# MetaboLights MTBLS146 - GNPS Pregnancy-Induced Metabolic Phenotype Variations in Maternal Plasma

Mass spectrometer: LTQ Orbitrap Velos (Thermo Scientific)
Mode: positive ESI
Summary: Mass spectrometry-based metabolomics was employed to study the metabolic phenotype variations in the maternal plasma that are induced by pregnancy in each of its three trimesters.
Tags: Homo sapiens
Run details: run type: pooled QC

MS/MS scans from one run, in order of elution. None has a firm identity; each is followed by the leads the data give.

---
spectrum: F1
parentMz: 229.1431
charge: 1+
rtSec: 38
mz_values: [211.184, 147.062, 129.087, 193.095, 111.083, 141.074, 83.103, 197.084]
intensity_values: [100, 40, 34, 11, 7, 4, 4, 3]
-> Ion formula C12H21O4+; adduct and structure open. This scan alone may not settle the call. Much of the strong signal is not assigned to this ion.

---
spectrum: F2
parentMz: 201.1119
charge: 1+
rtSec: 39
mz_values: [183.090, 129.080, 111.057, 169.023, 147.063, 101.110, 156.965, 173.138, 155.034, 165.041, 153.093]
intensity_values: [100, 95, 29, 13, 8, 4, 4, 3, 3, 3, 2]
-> Tentative composition C10H17O4+. This scan alone may not settle the call. Much of the strong signal is not assigned to this ion.

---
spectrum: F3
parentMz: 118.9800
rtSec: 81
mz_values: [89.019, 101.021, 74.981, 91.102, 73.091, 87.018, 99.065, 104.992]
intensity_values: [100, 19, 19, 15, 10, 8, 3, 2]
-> Reads as inorganic or metal-containing ion. This scan alone may not settle the call. (p = 0.78)

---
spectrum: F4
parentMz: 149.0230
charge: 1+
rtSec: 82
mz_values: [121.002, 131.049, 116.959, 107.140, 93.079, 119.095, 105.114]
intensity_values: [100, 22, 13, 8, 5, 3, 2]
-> Tentative composition C8H5O3+. This scan alone may not settle the call. Much of the strong signal is not assigned to this ion.

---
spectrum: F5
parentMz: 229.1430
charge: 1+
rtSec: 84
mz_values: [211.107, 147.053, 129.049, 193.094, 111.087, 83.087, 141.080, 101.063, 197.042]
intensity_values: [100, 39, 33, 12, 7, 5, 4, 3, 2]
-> Ion formula C12H21O4+; adduct and structure open. This scan alone may not settle the call. Much of the strong signal is not assigned to this ion.

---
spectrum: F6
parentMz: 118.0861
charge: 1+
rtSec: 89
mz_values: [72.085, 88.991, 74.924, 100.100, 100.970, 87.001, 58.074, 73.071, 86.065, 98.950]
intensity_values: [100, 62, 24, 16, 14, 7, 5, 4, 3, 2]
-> Tentative composition C5H12NO2+. Much of the strong signal is not assigned to this ion.

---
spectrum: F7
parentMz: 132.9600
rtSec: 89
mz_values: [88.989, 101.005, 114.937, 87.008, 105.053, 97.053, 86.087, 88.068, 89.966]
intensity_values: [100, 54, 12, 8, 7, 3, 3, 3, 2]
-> Reads as inorganic or metal-containing ion. This scan alone may not settle the call. (p = 0.78)

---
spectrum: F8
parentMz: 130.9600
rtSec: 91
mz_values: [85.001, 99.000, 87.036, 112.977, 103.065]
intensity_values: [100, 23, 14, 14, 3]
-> Reads as inorganic or metal-containing ion. This scan alone may not settle the call. (p = 0.78)

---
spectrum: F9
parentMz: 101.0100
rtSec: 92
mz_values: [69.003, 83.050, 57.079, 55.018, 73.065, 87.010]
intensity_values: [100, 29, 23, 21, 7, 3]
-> Reads as inorganic or metal-containing ion. This scan alone may not settle the call. (p = 0.78)

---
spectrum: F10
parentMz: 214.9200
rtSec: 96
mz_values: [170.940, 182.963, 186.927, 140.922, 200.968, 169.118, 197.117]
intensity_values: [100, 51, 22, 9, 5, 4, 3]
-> Reads as inorganic or metal-containing ion. (p = 0.80)

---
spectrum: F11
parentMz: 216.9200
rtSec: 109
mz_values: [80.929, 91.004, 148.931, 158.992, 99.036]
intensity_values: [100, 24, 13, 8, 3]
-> Reads as inorganic or metal-containing ion. This scan alone may not settle the call. (p = 0.78)

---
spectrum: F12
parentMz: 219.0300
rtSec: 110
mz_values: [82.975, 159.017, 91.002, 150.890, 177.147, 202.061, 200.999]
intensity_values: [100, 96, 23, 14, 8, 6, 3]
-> Reads as inorganic or metal-containing ion. This scan alone may not settle the call. (p = 0.78)

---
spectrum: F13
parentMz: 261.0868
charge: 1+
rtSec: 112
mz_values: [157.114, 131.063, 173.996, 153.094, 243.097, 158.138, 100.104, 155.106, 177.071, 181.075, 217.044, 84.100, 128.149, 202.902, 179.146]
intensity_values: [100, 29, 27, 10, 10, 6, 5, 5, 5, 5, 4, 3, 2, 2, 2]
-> Ion formula C8H18N2NaO4S+; adduct and structure open. This scan alone may not settle the call. Much of the strong signal is not assigned to this ion.

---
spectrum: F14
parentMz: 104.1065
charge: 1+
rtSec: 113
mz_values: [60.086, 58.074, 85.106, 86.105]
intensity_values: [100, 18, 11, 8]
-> Tentative composition C5H14NO+. This scan alone may not settle the call. Much of the strong signal is not assigned to this ion.

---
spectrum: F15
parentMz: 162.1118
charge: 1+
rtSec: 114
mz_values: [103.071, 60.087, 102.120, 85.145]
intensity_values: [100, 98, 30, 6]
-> Tentative composition C7H16NO3+. This scan alone may not settle the call. Much of the strong signal is not assigned to this ion.

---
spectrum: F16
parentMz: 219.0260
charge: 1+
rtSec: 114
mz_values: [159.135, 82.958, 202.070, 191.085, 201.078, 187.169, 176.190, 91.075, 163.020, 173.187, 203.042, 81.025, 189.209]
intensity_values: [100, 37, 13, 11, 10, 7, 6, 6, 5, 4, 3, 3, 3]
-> Reads as inorganic or metal-containing ion. This scan alone may not settle the call. (p = 0.75)

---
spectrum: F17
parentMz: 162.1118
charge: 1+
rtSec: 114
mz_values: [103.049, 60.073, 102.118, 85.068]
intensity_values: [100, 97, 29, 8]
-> Tentative composition C7H16NO3+. This scan alone may not settle the call. Much of the strong signal is not assigned to this ion.

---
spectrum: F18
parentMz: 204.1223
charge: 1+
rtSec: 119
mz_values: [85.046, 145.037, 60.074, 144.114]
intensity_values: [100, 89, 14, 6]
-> Tentative composition C9H18NO4+. This scan alone may not settle the call. Much of the strong signal is not assigned to this ion.

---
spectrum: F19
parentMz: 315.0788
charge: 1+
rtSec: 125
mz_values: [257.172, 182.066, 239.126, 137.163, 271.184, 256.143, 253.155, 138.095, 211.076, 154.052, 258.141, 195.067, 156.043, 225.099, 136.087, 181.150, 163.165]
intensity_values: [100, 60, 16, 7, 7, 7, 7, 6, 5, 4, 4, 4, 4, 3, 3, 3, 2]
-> Tentative composition C10H16N2NaO8+. This scan alone may not settle the call. Much of the strong signal is not assigned to this ion.
